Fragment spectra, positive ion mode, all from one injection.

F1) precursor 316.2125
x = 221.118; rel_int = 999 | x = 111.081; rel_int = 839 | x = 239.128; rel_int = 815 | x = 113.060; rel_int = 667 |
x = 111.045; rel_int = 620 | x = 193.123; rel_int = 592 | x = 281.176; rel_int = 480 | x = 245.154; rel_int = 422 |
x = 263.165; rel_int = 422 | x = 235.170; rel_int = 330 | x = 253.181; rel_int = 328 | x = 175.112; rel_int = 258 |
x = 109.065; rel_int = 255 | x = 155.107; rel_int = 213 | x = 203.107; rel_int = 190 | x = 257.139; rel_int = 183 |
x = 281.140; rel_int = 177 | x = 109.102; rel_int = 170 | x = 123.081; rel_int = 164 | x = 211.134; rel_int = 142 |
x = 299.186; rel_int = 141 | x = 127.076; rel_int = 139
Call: Ion C16H30NO5+, likely [M+NH4]+ of C16H26O5; structure open. Observed at 13.5 min.
Fragment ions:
- m/z 299.186 C16H27O5+ loss of NH3
- m/z 281.176 C16H25O4+ loss of H2O + NH3
- m/z 263.165 C16H23O3+ loss of 2 H2O + NH3
- m/z 257.139 C13H21O5+ loss of C3H9N
- m/z 253.181 C15H25O3+ loss of CH5NO2
- m/z 245.154 C16H21O2+ loss of H9NO3
- m/z 239.128 C13H19O4+ loss of C3H11NO
- m/z 235.170 C15H23O2+ loss of CH7NO3
- m/z 221.118 C13H17O3+ loss of C3H13NO2
- m/z 211.134 C12H19O3+ loss of C4H11NO2
- m/z 203.107 C13H15O2+ loss of C3H15NO3
- m/z 155.107 C9H15O2+ loss of C7H15NO3
- m/z 127.076 C7H11O2+ loss of C9H19NO3
- m/z 123.081 C8H11O+ loss of C8H19NO4
- m/z 113.060 C6H9O2+
- m/z 111.081 C7H11O+
- m/z 111.045 C6H7O2+
- m/z 109.102 C8H13+
- m/z 109.065 C7H9O+

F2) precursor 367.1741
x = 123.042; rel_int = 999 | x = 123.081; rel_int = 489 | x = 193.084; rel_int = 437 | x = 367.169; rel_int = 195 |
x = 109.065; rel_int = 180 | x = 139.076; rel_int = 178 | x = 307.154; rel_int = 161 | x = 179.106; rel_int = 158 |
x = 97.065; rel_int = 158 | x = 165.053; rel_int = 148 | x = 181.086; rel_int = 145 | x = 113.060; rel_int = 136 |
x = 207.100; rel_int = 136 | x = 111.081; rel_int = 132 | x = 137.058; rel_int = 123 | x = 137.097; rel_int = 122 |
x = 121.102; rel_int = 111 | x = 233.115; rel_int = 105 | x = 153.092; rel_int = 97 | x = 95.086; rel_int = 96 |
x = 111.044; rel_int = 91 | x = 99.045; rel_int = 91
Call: Ion formula probably C17H28NaO7+. The call may need more than this one scan. Observed at 13.6 min.
Fragment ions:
- m/z 307.154 C15H24NaO5+ loss of C2H4O2
- m/z 233.115 C12H18NaO3+ loss of C5H10O4
- m/z 207.100 C10H16NaO3+ loss of C7H12O4
- m/z 193.084 C9H14NaO3+ loss of C8H14O4
- m/z 179.106 C9H16NaO2+ loss of C8H12O5
- m/z 165.053 C7H10NaO3+
- m/z 153.092 C9H13O2+
- m/z 139.076 C8H11O2+
- m/z 137.097 C9H13O+
- m/z 137.058 C6H10NaO2+
- m/z 123.081 C8H11O+
- m/z 123.042 C5H8NaO2+
- m/z 121.102 C9H13+
- m/z 113.060 C6H9O2+
- m/z 111.081 C7H11O+
- m/z 111.044 C6H7O2+
- m/z 109.065 C7H9O+
- m/z 99.045 C5H7O2+
- m/z 97.065 C6H9O+
- m/z 95.086 C7H11+

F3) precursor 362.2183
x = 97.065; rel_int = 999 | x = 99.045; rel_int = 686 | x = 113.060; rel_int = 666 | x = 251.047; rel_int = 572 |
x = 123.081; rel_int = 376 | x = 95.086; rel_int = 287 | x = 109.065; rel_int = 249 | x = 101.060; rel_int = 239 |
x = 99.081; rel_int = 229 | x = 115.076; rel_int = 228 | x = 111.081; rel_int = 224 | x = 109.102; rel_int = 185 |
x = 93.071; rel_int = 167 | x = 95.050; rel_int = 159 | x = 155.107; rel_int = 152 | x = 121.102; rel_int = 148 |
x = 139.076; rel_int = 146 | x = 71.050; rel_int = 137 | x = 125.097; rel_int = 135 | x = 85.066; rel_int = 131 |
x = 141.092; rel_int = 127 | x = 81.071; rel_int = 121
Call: Ion C17H32NO7+, likely [M+NH4]+ of C17H28O7; structure open. Observed at 13.5 min.
Fragment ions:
- m/z 155.107 C9H15O2+
- m/z 141.092 C8H13O2+
- m/z 139.076 C8H11O2+
- m/z 125.097 C8H13O+
- m/z 123.081 C8H11O+
- m/z 121.102 C9H13+
- m/z 115.076 C6H11O2+
- m/z 113.060 C6H9O2+
- m/z 111.081 C7H11O+
- m/z 109.102 C8H13+
- m/z 109.065 C7H9O+
- m/z 101.060 C5H9O2+
- m/z 99.081 C6H11O+
- m/z 99.045 C5H7O2+
- m/z 97.065 C6H9O+
- m/z 95.086 C7H11+
- m/z 95.050 C6H7O+
- m/z 93.071 C7H9+
- m/z 85.066 C5H9O+
- m/z 81.071 C6H9+
- m/z 71.050 C4H7O+

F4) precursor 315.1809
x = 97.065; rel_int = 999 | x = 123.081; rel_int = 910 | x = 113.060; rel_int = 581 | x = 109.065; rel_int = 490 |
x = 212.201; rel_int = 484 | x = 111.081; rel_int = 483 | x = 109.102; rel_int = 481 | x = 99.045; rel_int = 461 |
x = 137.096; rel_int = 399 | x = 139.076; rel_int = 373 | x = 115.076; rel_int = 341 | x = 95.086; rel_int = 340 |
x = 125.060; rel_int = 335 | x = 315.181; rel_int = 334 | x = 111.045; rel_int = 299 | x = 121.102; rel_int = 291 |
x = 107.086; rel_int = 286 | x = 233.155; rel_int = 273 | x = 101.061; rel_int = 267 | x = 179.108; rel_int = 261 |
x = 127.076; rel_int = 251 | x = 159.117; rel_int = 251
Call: Ion formula probably C16H27O6+. Observed at 12.8 min.
Fragment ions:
- m/z 315.181 C16H27O6+ (precursor)
- m/z 233.155 C15H21O2+ loss of CH6O4
- m/z 179.108 C11H15O2+ loss of C5H12O4
- m/z 159.117 C12H15+ loss of C4H12O6
- m/z 139.076 C8H11O2+ loss of C8H16O4
- m/z 137.096 C9H13O+ loss of C7H14O5
- m/z 127.076 C7H11O2+ loss of C9H16O4
- m/z 125.060 C7H9O2+ loss of C9H18O4
- m/z 123.081 C8H11O+ loss of C8H16O5
- m/z 121.102 C9H13+ loss of C7H14O6
- m/z 115.076 C6H11O2+
- m/z 113.060 C6H9O2+
- m/z 111.081 C7H11O+
- m/z 111.045 C6H7O2+
- m/z 109.102 C8H13+
- m/z 109.065 C7H9O+
- m/z 107.086 C8H11+
- m/z 101.061 C5H9O2+
- m/z 99.045 C5H7O2+
- m/z 97.065 C6H9O+
- m/z 95.086 C7H11+

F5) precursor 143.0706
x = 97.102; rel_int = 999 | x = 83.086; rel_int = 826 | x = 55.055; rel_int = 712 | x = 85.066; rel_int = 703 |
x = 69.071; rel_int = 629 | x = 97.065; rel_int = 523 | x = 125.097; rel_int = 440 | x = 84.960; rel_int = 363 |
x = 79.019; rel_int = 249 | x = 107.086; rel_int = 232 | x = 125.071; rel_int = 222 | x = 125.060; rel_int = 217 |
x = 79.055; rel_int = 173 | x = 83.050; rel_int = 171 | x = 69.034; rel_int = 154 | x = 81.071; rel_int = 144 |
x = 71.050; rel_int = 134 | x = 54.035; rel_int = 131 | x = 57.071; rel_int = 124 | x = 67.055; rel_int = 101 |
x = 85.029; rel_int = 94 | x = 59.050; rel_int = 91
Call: Ion C7H11O3+, likely [M+H]+ of C7H10O3; structure open. Observed at 13.8 min.
Fragment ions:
- m/z 125.060 C7H9O2+ loss of H2O
- m/z 97.065 C6H9O+ loss of CH2O2
- m/z 85.066 C5H9O+ loss of C2H2O2
- m/z 85.029 C4H5O2+ loss of C3H6O
- m/z 83.050 C5H7O+ loss of C2H4O2
- m/z 81.071 C6H9+ loss of CH2O3
- m/z 79.055 C6H7+ loss of CH2O2 + H2O
- m/z 79.019 C5H3O+ loss of C2H8O2
- m/z 71.050 C4H7O+ loss of C3H4O2
- m/z 69.071 C5H9+ loss of C2H2O3
- m/z 69.034 C4H5O+ loss of C3H6O2
- m/z 67.055 C5H7+ loss of C2H4O3
- m/z 59.050 C3H7O+ loss of C4H4O2
- m/z 57.071 C4H9+ loss of C3H2O3
- m/z 55.055 C4H7+ loss of C3H4O3

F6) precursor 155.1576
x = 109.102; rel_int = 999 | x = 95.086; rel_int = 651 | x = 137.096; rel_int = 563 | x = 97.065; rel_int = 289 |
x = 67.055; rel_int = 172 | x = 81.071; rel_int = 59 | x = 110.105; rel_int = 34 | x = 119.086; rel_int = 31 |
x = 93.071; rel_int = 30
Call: No annotation. Observed at 13.3 min.

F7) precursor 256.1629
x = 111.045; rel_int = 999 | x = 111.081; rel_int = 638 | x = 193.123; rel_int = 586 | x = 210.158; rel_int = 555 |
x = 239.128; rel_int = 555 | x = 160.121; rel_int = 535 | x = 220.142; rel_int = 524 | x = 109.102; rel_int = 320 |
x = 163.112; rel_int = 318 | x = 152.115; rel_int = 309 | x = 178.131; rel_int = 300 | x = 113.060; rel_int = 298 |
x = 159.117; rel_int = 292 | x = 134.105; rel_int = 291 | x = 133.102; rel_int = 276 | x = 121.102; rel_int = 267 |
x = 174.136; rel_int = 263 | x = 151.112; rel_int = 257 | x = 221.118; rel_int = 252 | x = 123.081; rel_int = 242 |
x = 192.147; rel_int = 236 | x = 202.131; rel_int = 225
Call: Ion formula probably C14H23O4+. What was isolated is the M+1 isotope of that ion. Observed at 12.9 min.

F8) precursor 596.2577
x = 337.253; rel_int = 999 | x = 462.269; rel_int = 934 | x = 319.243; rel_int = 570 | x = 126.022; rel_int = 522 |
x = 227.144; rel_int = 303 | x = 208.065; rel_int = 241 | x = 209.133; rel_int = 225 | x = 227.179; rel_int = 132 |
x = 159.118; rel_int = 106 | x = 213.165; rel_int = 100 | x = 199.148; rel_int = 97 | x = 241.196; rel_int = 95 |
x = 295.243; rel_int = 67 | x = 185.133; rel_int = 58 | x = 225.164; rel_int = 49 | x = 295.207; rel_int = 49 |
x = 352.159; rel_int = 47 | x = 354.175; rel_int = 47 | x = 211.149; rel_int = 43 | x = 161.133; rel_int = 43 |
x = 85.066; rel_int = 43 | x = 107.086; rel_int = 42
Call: Tentatively 3-Sulfocholyltaurine, CC(CCC(=O)NCCS(=O)(=O)O)C1CCC2C3C(O)CC4CC(OS(=O)(=O)O)CCC4(C)C3CC(O)C12C or a related isomer (C26H45NO10S2, [M+H]+). Class: Steroids and steroid derivatives. Observed at 13.0 min.
Ranked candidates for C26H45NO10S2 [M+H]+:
- 3-Sulfocholyltaurine, CC(CCC(=O)NCCS(=O)(=O)O)C1CCC2C3C(O)CC4CC(OS(=O)(=O)O)CCC4(C)C3CC(O)C12C: 40%
- CC(CCC(=O)NCCS(=O)(=O)O)C1CCC2C3C(OS(=O)(=O)O)CC4CC(O)CCC4(C)C3CC(O)C12C: 13%
- CC(CCC(=O)NCCS(=O)(=O)O)C1CCC2C3C(OS(=O)(=O)O)C(O)C4CC(O)CCC4(C)C3CCC12C: 6%
- something else: 41%
Fragment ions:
- m/z 354.175 C18H28NO4S+
- m/z 352.159 C18H26NO4S+
- m/z 337.253 C24H33O+
- m/z 319.243 C24H31+
- m/z 295.243 C22H31+
- m/z 295.207 C21H27O+
- m/z 241.196 C18H25+
- m/z 227.144 C16H19O+
- m/z 225.164 C17H21+
- m/z 213.165 C16H21+
- m/z 211.149 C16H19+
- m/z 209.133 C16H17+
- m/z 208.065 C7H14NO4S+
- m/z 199.148 C15H19+
- m/z 185.133 C14H17+
- m/z 161.133 C12H17+
- m/z 159.118 C12H15+
- m/z 126.022 C2H8NO3S+
- m/z 107.086 C8H11+
- m/z 85.066 C5H9O+

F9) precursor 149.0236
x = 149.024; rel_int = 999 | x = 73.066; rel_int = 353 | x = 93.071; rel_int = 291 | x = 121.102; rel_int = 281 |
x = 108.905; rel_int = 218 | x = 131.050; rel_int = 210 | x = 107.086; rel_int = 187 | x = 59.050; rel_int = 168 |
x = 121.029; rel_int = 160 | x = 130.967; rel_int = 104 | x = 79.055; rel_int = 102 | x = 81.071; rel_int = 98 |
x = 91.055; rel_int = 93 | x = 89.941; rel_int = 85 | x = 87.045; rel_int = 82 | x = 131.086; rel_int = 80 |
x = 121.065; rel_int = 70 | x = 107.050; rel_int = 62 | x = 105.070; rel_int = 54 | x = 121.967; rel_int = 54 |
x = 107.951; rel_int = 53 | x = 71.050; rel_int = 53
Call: Ion formula C8H5O3+; adduct and structure open. Possibly formed in the source. Observed at 13.3 min.

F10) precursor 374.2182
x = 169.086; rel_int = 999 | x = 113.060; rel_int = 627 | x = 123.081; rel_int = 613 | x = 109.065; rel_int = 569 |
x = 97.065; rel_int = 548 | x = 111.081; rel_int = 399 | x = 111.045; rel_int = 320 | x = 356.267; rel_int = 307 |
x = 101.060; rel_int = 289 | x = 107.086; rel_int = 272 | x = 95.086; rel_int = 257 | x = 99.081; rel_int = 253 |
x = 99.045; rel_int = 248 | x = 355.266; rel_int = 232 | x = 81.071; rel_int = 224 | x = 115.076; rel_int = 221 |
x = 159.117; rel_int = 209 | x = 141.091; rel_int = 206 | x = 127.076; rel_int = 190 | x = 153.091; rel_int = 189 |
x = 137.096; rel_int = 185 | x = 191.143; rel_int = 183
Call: Ion C18H32NO7+, likely [M+NH4]+ of C18H28O7; structure open. Observed at 13.1 min.
Fragment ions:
- m/z 169.086 C9H13O3+
- m/z 159.117 C12H15+
- m/z 153.091 C9H13O2+
- m/z 141.091 C8H13O2+
- m/z 137.096 C9H13O+
- m/z 127.076 C7H11O2+
- m/z 123.081 C8H11O+
- m/z 115.076 C6H11O2+
- m/z 113.060 C6H9O2+
- m/z 111.081 C7H11O+
- m/z 111.045 C6H7O2+
- m/z 109.065 C7H9O+
- m/z 107.086 C8H11+
- m/z 101.060 C5H9O2+
- m/z 99.081 C6H11O+
- m/z 99.045 C5H7O2+
- m/z 97.065 C6H9O+
- m/z 95.086 C7H11+
- m/z 81.071 C6H9+

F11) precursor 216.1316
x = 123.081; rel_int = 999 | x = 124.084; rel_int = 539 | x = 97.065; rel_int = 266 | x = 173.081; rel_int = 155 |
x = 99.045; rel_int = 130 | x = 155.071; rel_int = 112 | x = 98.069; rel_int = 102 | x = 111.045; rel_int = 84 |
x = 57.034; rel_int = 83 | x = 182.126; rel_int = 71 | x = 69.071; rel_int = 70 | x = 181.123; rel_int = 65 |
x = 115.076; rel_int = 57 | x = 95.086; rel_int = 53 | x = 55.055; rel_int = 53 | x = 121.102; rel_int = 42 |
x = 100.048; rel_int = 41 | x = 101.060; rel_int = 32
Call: Ion C11H19O4+, likely [M+H]+ of C11H18O4; structure open. What was isolated is the M+1 isotope of that ion. Observed at 13.6 min.

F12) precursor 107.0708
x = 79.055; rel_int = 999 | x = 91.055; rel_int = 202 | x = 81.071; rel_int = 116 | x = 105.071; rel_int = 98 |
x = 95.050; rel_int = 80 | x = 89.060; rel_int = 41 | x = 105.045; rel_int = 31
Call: Ion C4H11O3+, likely [M+H]+ of C4H10O3; structure open. Much of the strong signal is not assigned to this ion. Observed at 13.5 min.

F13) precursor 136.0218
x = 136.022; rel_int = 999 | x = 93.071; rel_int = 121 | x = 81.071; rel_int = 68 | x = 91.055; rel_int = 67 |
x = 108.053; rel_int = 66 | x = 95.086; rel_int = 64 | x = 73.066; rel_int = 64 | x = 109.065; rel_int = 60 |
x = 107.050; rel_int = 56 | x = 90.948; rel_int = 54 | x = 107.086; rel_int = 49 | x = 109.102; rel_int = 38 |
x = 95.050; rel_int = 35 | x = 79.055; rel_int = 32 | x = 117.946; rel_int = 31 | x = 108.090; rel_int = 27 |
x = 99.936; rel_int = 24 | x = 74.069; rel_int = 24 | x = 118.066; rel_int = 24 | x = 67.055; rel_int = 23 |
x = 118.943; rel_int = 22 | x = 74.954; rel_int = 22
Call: Ion formula probably C7H6NS+. The call may need more than this one scan. Observed at 13.1 min.

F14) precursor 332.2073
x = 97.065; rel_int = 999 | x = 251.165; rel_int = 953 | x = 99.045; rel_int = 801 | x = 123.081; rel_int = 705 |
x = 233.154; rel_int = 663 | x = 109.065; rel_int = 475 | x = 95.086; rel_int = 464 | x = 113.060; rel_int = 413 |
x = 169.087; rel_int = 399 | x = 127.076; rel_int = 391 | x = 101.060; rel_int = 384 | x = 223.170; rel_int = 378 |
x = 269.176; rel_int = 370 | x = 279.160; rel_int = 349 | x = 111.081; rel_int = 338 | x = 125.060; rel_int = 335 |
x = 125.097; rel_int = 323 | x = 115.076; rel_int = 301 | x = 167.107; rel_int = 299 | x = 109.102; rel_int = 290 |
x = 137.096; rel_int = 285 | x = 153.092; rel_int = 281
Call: Ion C16H30NO6+, likely [M+NH4]+ of C16H26O6; structure open. Observed at 12.9 min.
Fragment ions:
- m/z 279.160 C16H23O4+ loss of 2 H2O + NH3
- m/z 269.176 C15H25O4+ loss of CH5NO2
- m/z 251.165 C15H23O3+ loss of CH7NO3
- m/z 233.154 C15H21O2+ loss of CH9NO4
- m/z 223.170 C14H23O2+ loss of C2H7NO4
- m/z 169.087 C9H13O3+ loss of C7H17NO3
- m/z 167.107 C10H15O2+ loss of C6H15NO4
- m/z 153.092 C9H13O2+ loss of C7H17NO4
- m/z 137.096 C9H13O+ loss of C7H17NO5
- m/z 127.076 C7H11O2+
- m/z 125.097 C8H13O+
- m/z 125.060 C7H9O2+
- m/z 123.081 C8H11O+
- m/z 115.076 C6H11O2+
- m/z 113.060 C6H9O2+
- m/z 111.081 C7H11O+
- m/z 109.102 C8H13+
- m/z 109.065 C7H9O+
- m/z 101.060 C5H9O2+
- m/z 99.045 C5H7O2+
- m/z 97.065 C6H9O+
- m/z 95.086 C7H11+

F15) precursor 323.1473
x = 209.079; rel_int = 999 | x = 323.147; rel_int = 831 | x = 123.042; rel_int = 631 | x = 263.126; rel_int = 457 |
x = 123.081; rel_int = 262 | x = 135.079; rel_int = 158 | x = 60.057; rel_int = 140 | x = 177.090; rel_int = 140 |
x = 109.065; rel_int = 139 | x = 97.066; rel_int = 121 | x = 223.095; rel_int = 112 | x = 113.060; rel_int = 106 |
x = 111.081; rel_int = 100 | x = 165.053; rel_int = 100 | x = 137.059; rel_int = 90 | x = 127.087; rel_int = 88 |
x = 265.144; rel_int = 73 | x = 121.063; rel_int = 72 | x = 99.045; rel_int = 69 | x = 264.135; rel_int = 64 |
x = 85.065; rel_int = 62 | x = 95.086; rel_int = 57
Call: Ion C15H24NaO6+, likely [M+Na]+ of C15H24O6; structure open. Observed at 12.9 min.
Fragment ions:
- m/z 323.147 C15H24NaO6+ (precursor)
- m/z 265.144 C13H22NaO4+ loss of C2H2O2
- m/z 263.126 C13H20NaO4+ loss of C2H4O2
- m/z 223.095 C10H16NaO4+ loss of C5H8O2
- m/z 209.079 C9H14NaO4+ loss of C6H10O2
- m/z 177.090 C9H14NaO2+ loss of C6H10O4
- m/z 165.053 C7H10NaO3+ loss of C8H14O3
- m/z 137.059 C6H10NaO2+ loss of C9H14O4
- m/z 135.079 C7H12NaO+ loss of C8H12O5
- m/z 123.081 C8H11O+
- m/z 123.042 C5H8NaO2+
- m/z 121.063 C6H10NaO+
- m/z 113.060 C6H9O2+
- m/z 111.081 C7H11O+
- m/z 109.065 C7H9O+
- m/z 99.045 C5H7O2+
- m/z 97.066 C6H9O+
- m/z 95.086 C7H11+
- m/z 85.065 C5H9O+

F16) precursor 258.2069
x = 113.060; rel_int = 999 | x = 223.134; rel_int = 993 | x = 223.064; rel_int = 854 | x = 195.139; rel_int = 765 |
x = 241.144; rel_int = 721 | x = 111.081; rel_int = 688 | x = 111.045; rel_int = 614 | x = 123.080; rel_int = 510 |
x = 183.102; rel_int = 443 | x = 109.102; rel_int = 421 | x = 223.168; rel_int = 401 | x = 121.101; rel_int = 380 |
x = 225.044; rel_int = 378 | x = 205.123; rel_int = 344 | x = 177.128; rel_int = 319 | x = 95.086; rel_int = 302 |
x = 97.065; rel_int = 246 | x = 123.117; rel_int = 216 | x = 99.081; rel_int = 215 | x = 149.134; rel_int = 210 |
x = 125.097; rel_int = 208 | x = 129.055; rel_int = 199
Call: Ion C14H28NO3+, likely [M+NH4]+ of C14H24O3; structure open. Observed at 13.6 min.
Fragment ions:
- m/z 195.139 C12H19O2+ loss of C2H9NO
- m/z 177.128 C12H17O+ loss of C2H11NO2
- m/z 149.134 C11H17+ loss of C3H11NO3
- m/z 129.055 C6H9O3+ loss of C8H19N
- m/z 125.097 C8H13O+ loss of C6H15NO2
- m/z 123.117 C9H15+ loss of C5H13NO3
- m/z 123.080 C8H11O+ loss of C6H17NO2
- m/z 121.101 C9H13+ loss of C5H15NO3
- m/z 113.060 C6H9O2+ loss of C8H19NO
- m/z 111.081 C7H11O+ loss of C7H17NO2
- m/z 111.045 C6H7O2+ loss of C8H21NO
- m/z 109.102 C8H13+ loss of C6H15NO3
- m/z 99.081 C6H11O+ loss of C8H17NO2
- m/z 97.065 C6H9O+ loss of C8H19NO2
- m/z 95.086 C7H11+ loss of C7H17NO3

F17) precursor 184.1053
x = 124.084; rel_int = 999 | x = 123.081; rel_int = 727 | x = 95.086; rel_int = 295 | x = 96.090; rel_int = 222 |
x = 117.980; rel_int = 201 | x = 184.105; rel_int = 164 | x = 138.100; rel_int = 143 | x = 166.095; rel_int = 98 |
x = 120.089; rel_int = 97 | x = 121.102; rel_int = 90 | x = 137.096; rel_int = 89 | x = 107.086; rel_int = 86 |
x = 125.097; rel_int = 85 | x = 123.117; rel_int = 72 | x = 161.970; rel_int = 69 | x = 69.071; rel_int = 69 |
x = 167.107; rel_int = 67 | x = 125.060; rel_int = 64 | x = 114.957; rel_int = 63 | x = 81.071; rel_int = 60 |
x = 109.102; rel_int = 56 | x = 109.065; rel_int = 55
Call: Ion formula C10H15O3+; adduct and structure open. What was isolated is the M+1 isotope of that ion. Observed at 13.3 min.

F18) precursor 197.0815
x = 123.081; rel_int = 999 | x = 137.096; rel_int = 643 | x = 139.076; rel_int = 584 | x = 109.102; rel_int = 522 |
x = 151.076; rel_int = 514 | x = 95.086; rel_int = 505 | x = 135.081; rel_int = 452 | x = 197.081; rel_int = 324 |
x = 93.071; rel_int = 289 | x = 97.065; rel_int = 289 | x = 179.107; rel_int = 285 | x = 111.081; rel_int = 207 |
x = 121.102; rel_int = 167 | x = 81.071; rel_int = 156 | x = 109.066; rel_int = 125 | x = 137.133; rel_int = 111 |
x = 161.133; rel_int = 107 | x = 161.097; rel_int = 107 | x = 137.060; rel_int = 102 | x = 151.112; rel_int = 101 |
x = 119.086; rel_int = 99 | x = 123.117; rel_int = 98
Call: Ion C10H13O4+, likely [M+H]+ of C10H12O4; structure open. Observed at 13.2 min.
Fragment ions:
- m/z 197.081 C10H13O4+ (precursor)
- m/z 151.076 C9H11O2+ loss of CH2O2
- m/z 139.076 C8H11O2+ loss of C2H2O2
- m/z 137.060 C8H9O2+ loss of C2H4O2
- m/z 135.081 C9H11O+ loss of CH2O3
- m/z 123.081 C8H11O+ loss of C2H2O3
- m/z 119.086 C9H11+ loss of CH2O4
- m/z 111.081 C7H11O+ loss of C3H2O3
- m/z 109.102 C8H13+ loss of C2O4
- m/z 109.066 C7H9O+ loss of C3H4O3
- m/z 97.065 C6H9O+ loss of C4H4O3
- m/z 95.086 C7H11+ loss of C3H2O4
- m/z 93.071 C7H9+ loss of C3H4O4
- m/z 81.071 C6H9+ loss of C4H4O4

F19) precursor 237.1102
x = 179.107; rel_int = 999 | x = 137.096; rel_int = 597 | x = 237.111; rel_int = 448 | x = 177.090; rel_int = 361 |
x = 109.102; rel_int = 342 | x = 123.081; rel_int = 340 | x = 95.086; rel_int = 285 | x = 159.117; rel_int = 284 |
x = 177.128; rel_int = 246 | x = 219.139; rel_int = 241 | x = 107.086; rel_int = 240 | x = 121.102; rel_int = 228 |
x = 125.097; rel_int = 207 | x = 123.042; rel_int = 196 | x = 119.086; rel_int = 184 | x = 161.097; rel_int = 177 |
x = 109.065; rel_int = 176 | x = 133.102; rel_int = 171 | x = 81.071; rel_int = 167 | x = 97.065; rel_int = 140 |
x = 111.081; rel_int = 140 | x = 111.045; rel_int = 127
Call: Ion formula probably C11H18NaO4+. Observed at 13.7 min.
Fragment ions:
- m/z 237.111 C11H18NaO4+ (precursor)
- m/z 179.107 C11H15O2+ loss of H3NaO2
- m/z 177.090 C9H14NaO2+ loss of C2H4O2
- m/z 161.097 C11H13O+ loss of H5NaO3
- m/z 137.096 C9H13O+ loss of C2H5NaO3
- m/z 133.102 C10H13+ loss of CH5NaO4
- m/z 125.097 C8H13O+ loss of C3H5NaO3
- m/z 123.081 C8H11O+ loss of C3H7NaO3
- m/z 123.042 C5H8NaO2+ loss of C6H10O2
- m/z 121.102 C9H13+ loss of C2H5NaO4
- m/z 119.086 C9H11+ loss of C2H7NaO4
- m/z 111.081 C7H11O+ loss of C4H7NaO3
- m/z 111.045 C6H7O2+ loss of C5H11NaO2
- m/z 109.102 C8H13+ loss of C3H5NaO4
- m/z 109.065 C7H9O+ loss of C4H9NaO3
- m/z 107.086 C8H11+ loss of C3H7NaO4
- m/z 97.065 C6H9O+ loss of C5H9NaO3
- m/z 95.086 C7H11+ loss of C4H7NaO4
- m/z 81.071 C6H9+ loss of C5H9NaO4

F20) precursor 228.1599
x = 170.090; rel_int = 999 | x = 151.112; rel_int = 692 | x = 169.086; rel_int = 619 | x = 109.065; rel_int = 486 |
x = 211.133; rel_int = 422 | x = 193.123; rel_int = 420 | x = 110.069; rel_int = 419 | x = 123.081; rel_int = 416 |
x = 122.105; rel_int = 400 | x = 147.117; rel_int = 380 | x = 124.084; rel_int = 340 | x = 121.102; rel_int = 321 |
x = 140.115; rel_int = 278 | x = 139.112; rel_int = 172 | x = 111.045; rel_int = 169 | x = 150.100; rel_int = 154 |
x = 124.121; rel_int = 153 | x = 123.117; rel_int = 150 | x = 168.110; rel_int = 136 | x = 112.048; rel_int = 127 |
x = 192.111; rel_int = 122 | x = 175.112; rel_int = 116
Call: Ion C12H22NO3+, likely [M+NH4]+ of C12H18O3; structure open. Observed at 13.7 min.
Fragment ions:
- m/z 211.133 C12H19O3+ loss of NH3
- m/z 193.123 C12H17O2+ loss of H2O + NH3
- m/z 175.112 C12H15O+ loss of 2 H2O + NH3
- m/z 169.086 C9H13O3+ loss of C3H9N
- m/z 151.112 C10H15O+ loss of C2H7NO2
- m/z 147.117 C11H15+ loss of CH7NO3
- m/z 139.112 C9H15O+ loss of C3H7NO2
- m/z 123.117 C9H15+ loss of C3H7NO3
- m/z 123.081 C8H11O+ loss of C4H11NO2
- m/z 121.102 C9H13+ loss of C3H9NO3
- m/z 111.045 C6H7O2+ loss of C6H15NO
- m/z 109.065 C7H9O+ loss of C5H13NO2

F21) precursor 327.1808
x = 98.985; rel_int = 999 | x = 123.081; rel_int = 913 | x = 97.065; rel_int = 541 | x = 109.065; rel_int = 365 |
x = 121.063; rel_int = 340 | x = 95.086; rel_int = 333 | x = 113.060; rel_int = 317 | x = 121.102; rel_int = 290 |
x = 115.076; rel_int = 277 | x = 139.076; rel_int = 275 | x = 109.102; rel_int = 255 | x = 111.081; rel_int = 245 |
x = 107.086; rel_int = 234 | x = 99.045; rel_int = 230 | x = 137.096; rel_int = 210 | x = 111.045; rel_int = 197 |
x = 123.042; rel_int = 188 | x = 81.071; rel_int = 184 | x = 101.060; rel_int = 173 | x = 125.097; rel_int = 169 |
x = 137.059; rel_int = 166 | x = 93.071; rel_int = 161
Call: Ion formula probably C17H27O6+. This ion alone may not settle the call. Observed at 13.7 min.
Fragment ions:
- m/z 139.076 C8H11O2+ loss of C9H16O4
- m/z 137.096 C9H13O+ loss of C8H14O5
- m/z 125.097 C8H13O+
- m/z 123.081 C8H11O+
- m/z 121.102 C9H13+
- m/z 115.076 C6H11O2+
- m/z 113.060 C6H9O2+
- m/z 111.081 C7H11O+
- m/z 111.045 C6H7O2+
- m/z 109.102 C8H13+
- m/z 109.065 C7H9O+
- m/z 107.086 C8H11+
- m/z 101.060 C5H9O2+
- m/z 99.045 C5H7O2+
- m/z 97.065 C6H9O+
- m/z 95.086 C7H11+
- m/z 93.071 C7H9+
- m/z 81.071 C6H9+

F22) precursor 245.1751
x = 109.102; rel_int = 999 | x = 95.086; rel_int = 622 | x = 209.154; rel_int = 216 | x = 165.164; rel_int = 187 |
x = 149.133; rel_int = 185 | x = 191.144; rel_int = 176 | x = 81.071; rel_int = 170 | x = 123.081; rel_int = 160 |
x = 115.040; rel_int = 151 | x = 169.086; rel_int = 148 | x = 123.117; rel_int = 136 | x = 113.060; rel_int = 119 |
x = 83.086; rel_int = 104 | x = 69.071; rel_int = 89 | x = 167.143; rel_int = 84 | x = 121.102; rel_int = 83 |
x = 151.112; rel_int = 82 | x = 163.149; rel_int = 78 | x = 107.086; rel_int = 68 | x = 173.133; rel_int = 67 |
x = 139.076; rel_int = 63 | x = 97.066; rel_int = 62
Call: Ion C13H25O4+, likely [M+H]+ of C13H24O4; structure open. Observed at 12.8 min.
Fragment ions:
- m/z 209.154 C13H21O2+ loss of 2 H2O
- m/z 191.144 C13H19O+ loss of 3 H2O
- m/z 173.133 C13H17+ loss of H8O4
- m/z 167.143 C11H19O+ loss of C2H6O3
- m/z 165.164 C12H21+ loss of CH4O4
- m/z 163.149 C12H19+ loss of CH6O4
- m/z 151.112 C10H15O+ loss of C3H10O3
- m/z 149.133 C11H17+ loss of C2H8O4
- m/z 123.117 C9H15+ loss of C4H10O4
- m/z 123.081 C8H11O+ loss of C5H14O3
- m/z 121.102 C9H13+ loss of C4H12O4
- m/z 115.040 C5H7O3+ loss of C8H18O
- m/z 113.060 C6H9O2+ loss of C7H16O2
- m/z 109.102 C8H13+ loss of C5H12O4
- m/z 107.086 C8H11+ loss of C5H14O4
- m/z 97.066 C6H9O+ loss of C7H16O3
- m/z 95.086 C7H11+ loss of C6H14O4
- m/z 83.086 C6H11+ loss of C7H14O4
- m/z 81.071 C6H9+ loss of C7H16O4
- m/z 69.071 C5H9+ loss of C8H16O4

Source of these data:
Source given for the study: C57BL/6
Acquired on: Q-Exactive
Study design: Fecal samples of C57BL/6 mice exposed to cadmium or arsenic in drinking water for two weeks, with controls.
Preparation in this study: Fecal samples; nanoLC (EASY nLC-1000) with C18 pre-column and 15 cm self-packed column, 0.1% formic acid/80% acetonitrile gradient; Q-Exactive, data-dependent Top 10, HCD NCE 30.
Method: nanoLC Q-Exactive positive DDA
Data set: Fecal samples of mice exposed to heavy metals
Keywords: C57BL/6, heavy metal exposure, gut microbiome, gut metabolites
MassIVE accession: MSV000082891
